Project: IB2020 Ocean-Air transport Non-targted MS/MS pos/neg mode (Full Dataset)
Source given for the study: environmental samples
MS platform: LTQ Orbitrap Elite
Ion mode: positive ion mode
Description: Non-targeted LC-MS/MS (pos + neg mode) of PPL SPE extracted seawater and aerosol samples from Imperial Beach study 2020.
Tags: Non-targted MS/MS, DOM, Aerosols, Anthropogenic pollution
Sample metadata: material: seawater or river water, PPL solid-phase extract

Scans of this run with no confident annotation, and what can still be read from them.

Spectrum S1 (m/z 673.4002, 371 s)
215.1268/9999 "C11H19O4+"
133.0851/2424
89.0591/2154 "C4H9O2+"
259.1526/2101 "C13H23O5+"
176.1060/1931
585.3488/1384
303.1792/1301 "C15H27O6+"
285.1682/1185 "C15H25O5+"
286.1717/954
156.1017/950
241.1436/779
393.2069/696
125.0955/577 "C8H13O+"
349.1819/564
184.0742/493
177.1116/490
527.2465/467
407.1797/432
-> Likely formula C31H60O15 ([M+H]+, ion C31H61O15+). Confidence 0.89.
Ranked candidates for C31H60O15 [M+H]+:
  O=C(O)CCCCCCCC(=O)OCCOCCOCCOCCOCCOCCOCCOCCOCCOCCOCCO (in silico): 0.18
  other: 0.82

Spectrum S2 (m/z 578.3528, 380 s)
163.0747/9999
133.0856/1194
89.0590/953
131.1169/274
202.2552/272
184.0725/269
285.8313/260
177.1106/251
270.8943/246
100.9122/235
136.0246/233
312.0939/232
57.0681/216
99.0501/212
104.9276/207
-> Low-mass fragments fit 89.0590 C4H9O2+. No formula scored well. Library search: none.

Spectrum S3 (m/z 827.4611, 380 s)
827.4572/9999 "C37H72NaO18+ precursor"
481.2548/60
250.1531/53
437.2307/52 "C27H33O5+"
-> Likely formula C37H72O18 ([M+Na]+, ion C37H72NaO18+). This ion alone may not settle the call. Confidence 0.88.
